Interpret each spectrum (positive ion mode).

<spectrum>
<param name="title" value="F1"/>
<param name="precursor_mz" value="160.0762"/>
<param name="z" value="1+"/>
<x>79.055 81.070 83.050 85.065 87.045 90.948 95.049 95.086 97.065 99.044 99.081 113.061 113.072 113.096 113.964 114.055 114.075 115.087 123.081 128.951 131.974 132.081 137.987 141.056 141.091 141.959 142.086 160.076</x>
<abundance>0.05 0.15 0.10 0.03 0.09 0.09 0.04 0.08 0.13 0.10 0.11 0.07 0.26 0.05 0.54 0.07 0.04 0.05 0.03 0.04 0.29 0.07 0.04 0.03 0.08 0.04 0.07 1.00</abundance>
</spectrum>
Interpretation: Ion formula probably C10H10NO+. Possibly formed in the source. tR 32 s.

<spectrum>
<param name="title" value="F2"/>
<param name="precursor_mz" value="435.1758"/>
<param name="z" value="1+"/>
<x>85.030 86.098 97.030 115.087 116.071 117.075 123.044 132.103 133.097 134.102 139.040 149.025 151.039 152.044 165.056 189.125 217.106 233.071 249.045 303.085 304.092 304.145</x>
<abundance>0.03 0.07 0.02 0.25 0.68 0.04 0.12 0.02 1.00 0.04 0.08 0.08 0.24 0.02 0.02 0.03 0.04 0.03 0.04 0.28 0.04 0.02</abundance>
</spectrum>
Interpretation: Small ions: 133.097 C5H13N2O2+, 123.044 C7H7O2+, 116.071 C5H10NO2+, 115.087 C5H11N2O+. tR 40 s.

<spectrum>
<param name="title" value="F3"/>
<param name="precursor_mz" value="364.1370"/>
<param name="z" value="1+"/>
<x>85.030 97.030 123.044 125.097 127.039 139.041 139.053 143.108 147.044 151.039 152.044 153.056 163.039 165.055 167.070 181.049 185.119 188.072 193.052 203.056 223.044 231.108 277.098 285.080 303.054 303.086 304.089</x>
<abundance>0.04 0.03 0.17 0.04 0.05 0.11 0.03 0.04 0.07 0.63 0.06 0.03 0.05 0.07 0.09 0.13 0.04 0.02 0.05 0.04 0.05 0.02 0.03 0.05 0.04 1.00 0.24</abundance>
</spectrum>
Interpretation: Small ions: 127.039 C6H7O3+, 123.044 C7H7O2+. tR 62 s.

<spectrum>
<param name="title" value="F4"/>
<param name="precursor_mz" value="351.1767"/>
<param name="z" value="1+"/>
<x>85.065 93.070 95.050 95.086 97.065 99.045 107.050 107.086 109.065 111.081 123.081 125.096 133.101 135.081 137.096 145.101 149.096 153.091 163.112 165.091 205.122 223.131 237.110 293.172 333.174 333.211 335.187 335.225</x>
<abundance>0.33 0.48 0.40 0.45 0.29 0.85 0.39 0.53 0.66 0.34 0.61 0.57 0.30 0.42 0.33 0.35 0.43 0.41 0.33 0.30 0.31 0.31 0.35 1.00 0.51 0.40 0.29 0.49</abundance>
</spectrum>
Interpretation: Small ions: 163.112 C11H15O+, 149.096 C10H13O+, 145.101 C11H13+, 137.096 C9H13O+, 133.101 C10H13+, 111.081 C7H11O+, 109.065 C7H9O+, 107.086 C8H11+, 107.050 C7H7O+, 99.045 C5H7O2+, 97.065 C6H9O+, 95.086 C7H11+, 95.050 C6H7O+, 93.070 C7H9+, 85.065 C5H9O+. Candidate ion formulas, none certain: C14H27N2O8+ (score 0.11, explains 81%). tR 173 s.

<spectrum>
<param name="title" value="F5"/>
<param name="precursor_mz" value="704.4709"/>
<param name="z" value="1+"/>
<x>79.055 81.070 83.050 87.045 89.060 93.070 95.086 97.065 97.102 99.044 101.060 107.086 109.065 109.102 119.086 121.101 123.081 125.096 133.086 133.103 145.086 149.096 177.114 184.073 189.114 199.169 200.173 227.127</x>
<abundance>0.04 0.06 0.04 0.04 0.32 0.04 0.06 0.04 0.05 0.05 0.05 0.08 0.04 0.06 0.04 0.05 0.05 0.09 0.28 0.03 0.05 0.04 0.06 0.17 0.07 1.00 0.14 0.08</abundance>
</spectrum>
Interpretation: Small ions: 145.086 C7H13O3+, 133.086 C6H13O3+, 109.102 C8H13+, 107.086 C8H11+, 101.060 C5H9O2+, 97.102 C7H13+, 95.086 C7H11+, 89.060 C4H9O2+, 81.070 C6H9+. Candidate ion formulas, none certain: C33H71NO12P+ (score 0.17, explains 94%); C38H67NNaO9+ (score 0.08, explains 94%). tR 297 s.

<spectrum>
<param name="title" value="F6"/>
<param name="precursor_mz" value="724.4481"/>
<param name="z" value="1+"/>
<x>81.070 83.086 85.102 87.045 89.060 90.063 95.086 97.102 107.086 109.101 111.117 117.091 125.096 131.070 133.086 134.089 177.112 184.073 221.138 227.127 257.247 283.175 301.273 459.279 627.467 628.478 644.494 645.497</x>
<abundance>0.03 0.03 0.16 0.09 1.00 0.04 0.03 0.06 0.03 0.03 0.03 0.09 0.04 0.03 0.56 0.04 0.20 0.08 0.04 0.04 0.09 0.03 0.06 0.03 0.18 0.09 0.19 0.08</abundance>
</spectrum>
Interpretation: Tentatively CCCCCCCCCCCCOCCOCCOCCOCCOCCOCCOCCOCCOCCOCCOS(=O)(=O)O or a related isomer (C32H66O14S, [M+NH4]+). Class: Organic sulfuric acids and derivatives. tR 328 s.
Peak assignments: 627.467 C32H67O11+ | 301.273 C18H37O3+ | 257.247 C16H33O2+ | 177.112 C8H17O4+ | 133.086 C6H13O3+ | 117.091 C6H13O2+ | 97.102 C7H13+ | 89.060 C4H9O2+ | 87.045 C4H7O2+ | 85.102 C6H13+
Ranked candidates for C32H66O14S [M+NH4]+: CCCCCCCCCCCCOCCOCCOCCOCCOCCOCCOCCOCCOCCOCCOS(=O)(=O)O 0.65 | not listed 0.35

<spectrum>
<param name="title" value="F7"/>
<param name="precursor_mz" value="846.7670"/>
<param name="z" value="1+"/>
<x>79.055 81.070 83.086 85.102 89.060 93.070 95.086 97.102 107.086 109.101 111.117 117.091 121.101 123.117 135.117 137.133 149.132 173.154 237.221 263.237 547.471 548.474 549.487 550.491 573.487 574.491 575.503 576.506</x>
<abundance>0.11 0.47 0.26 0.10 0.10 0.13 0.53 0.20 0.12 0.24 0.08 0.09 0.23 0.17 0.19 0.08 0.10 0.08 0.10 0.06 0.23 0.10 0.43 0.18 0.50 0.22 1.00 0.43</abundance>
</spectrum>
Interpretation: Small ions: 173.154 C10H21O2+, 149.132 C11H17+, 137.133 C10H17+, 135.117 C10H15+, 123.117 C9H15+, 121.101 C9H13+, 117.091 C6H13O2+, 111.117 C8H15+, 109.101 C8H13+, 107.086 C8H11+, 97.102 C7H13+, 95.086 C7H11+, 93.070 C7H9+, 89.060 C4H9O2+, 85.102 C6H13+, 83.086 C6H11+, 81.070 C6H9+, 79.055 C6H7+. tR 359 s.

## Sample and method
Listed for the study as a whole: Homo sapiens, environmental samples
Mass spectrometer: Orbitrap (Q-Exactive)
Preparation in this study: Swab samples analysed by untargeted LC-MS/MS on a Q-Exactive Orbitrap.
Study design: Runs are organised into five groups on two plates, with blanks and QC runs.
This injection: material: swab
